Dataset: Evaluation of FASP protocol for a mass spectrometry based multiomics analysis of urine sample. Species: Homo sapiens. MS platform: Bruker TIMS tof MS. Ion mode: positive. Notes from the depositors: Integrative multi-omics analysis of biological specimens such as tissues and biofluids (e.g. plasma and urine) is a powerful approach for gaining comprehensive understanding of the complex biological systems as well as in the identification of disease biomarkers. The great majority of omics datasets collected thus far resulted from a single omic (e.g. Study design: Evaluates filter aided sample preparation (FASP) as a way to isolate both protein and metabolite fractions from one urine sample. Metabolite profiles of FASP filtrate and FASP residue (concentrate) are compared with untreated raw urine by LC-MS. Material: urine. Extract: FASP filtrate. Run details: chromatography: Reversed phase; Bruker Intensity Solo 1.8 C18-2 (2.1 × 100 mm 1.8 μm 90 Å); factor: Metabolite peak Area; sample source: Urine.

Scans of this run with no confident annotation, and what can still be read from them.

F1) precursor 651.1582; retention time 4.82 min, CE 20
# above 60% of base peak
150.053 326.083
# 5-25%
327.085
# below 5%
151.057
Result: Tentative composition C28H31N2O16+. Likely class: Organooxygen compounds.
Fragment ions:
150.053 C8H8NO2+

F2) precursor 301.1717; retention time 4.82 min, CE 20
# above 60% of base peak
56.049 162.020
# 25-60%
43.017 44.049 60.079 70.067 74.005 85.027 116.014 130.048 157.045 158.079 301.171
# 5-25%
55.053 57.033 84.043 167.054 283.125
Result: Low-mass fragments fit 60.079 C3H10N+, 57.033 C3H5O+, 56.049 C3H6N+, 55.053 C4H7+, 44.049 C2H6N+, 43.017 C2H3O+. Formula: undetermined. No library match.

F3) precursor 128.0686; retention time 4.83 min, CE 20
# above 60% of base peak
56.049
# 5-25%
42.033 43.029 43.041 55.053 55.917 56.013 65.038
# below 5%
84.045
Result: Composition C6H10NO2+; not identified further. A better scan would help confirm this.
Fragment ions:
42.033 C2H4N+ (loss of C4H6O2)
55.053 C4H7+ (loss of C2H3NO2)
56.013 C2H2NO+ (loss of C4H8O)
56.049 C3H6N+ (loss of C3H4O2)
65.038 C5H5+ (loss of CH5NO2)
84.045 C4H6NO+ (loss of C2H4O)

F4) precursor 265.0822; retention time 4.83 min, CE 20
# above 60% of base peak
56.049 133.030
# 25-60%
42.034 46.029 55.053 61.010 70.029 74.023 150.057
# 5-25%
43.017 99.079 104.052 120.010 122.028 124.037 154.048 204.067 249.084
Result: Tentative composition C12H18KO4+. Another ion of the same compound would help confirm this. Much of the strong signal is not assigned to this ion.

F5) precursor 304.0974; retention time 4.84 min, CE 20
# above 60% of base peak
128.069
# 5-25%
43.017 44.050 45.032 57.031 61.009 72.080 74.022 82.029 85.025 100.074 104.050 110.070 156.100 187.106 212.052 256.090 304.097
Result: Neutral losses: C6H8O6 to 128.069. Low-mass fragments fit 74.022 C2H4NO2+, 72.080 C4H10N+, 57.031 C3H5O+, 45.032 C2H5O+, 44.050 C2H6N+, 43.017 C2H3O+. Formula: undetermined. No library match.

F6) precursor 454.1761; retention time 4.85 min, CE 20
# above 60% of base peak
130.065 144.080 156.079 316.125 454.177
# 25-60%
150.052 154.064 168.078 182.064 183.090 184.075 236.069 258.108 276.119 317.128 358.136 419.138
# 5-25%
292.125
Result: Neutral losses: H2O + NH3 to 419.138, C6H10O5 to 292.125. Tentative formulas, best first: C24H28N3O4S+ 0.38. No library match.

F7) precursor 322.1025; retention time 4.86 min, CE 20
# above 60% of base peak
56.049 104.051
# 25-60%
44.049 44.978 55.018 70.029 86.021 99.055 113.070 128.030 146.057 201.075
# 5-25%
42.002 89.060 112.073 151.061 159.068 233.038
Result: Low-mass fragments fit 89.060 C4H9O2+, 70.029 C3H4NO+, 56.049 C3H6N+, 55.018 C3H3O+, 44.049 C2H6N+. Formula: undetermined. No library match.

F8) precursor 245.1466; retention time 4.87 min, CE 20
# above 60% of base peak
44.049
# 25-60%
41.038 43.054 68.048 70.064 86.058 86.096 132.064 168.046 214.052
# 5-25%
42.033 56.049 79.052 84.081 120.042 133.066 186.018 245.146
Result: Ion C11H21N2O4+, likely [M+H]+ of C11H20N2O4; structure open. Likely class: Carboxylic acids and derivatives. A better scan would help confirm this.
Fragment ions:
41.038 C3H5+
42.033 C2H4N+
43.054 C3H7+
44.049 C2H6N+
56.049 C3H6N+ (loss of C8H15NO4)
68.048 C4H6N+ (loss of C7H15NO4)
70.064 C4H8N+ (loss of C7H13NO4)
79.052 C6H7+ (loss of C5H14N2O4)
84.081 C5H10N+ (loss of C6H11NO4)
86.058 C4H8NO+ (loss of C7H13NO3)
86.096 C5H12N+ (loss of C6H9NO4)
120.042 C7H6NO+ (loss of C4H15NO3)
132.064 C5H10NO3+ (loss of C6H11NO)
245.146 precursor
Candidates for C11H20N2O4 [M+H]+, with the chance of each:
CC(C)CC(N)C(=O)N1CC(O)CC1C(=O)O, p=24%
other, p=76%

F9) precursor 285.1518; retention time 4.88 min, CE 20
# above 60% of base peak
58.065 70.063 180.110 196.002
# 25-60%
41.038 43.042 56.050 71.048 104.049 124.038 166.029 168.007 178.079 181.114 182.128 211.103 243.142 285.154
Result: Neutral losses: C2H2O to 243.142. Low-mass fragments fit 70.063 C4H8N+, 58.065 C3H8N+, 56.050 C3H6N+, 41.038 C3H5+. Formula: undetermined. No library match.

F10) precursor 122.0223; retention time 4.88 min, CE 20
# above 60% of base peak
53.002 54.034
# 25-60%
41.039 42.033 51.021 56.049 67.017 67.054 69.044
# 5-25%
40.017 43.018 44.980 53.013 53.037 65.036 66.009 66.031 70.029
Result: Composition C6H4NO2+; not identified further. Another ion of the same compound would help confirm this.

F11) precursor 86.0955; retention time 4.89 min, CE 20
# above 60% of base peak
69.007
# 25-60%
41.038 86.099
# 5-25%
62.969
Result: Tentative composition C5H12N+. Much of the strong signal is not assigned to this ion.

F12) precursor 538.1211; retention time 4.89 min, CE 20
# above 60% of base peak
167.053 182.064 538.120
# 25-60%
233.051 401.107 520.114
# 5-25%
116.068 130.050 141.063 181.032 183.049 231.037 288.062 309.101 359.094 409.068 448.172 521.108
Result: Neutral losses: H2O to 520.114. Low-mass fragments fit 116.068 C5H10NO2+. Formula: undetermined. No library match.

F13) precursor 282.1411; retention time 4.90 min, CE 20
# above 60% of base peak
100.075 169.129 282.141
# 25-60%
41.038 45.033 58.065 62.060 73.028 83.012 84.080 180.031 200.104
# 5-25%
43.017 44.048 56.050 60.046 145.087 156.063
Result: Low-mass fragments fit 84.080 C5H10N+, 73.028 C3H5O2+, 62.060 C2H8NO+, 58.065 C3H8N+, 56.050 C3H6N+, 45.033 C2H5O+, 44.048 C2H6N+, 43.017 C2H3O+, 41.038 C3H5+. Formula: undetermined. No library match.

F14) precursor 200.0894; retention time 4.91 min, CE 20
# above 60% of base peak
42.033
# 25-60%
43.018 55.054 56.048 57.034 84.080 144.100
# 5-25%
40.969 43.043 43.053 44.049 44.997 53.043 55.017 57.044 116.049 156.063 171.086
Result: Tentative composition C9H14NO4+. A better scan would help confirm this.
Fragment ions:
42.033 C2H4N+ (loss of C7H10O4)
43.018 C2H3O+ (loss of C7H11NO3)
43.053 C3H7+ (loss of C6H7NO4)
44.049 C2H6N+ (loss of C7H8O4)
44.997 CHO2+ (loss of C8H13NO2)
55.017 C3H3O+ (loss of C6H11NO3)
55.054 C4H7+ (loss of C5H7NO4)
56.048 C3H6N+ (loss of C6H8O4)
57.034 C3H5O+ (loss of C6H9NO3)
84.080 C5H10N+ (loss of C4H4O4)
116.049 C8H6N+ (loss of CH8O4)
144.100 C7H14NO2+ (loss of C2O2)

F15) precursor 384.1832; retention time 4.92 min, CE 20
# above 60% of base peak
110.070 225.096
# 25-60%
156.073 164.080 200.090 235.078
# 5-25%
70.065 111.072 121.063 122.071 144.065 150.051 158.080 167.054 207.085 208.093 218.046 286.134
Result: Tentative composition C16H26N5O6+. A better scan would help confirm this.
Fragment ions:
70.065 C4H8N+
110.070 C5H8N3+
121.063 C8H9O+
122.071 C6H8N3+
144.065 C6H10NO3+
164.080 C8H10N3O+
208.093 C6H14N3O5+ (loss of C10H12N2O)
225.096 C9H13N4O3+ (loss of C7H13NO3)
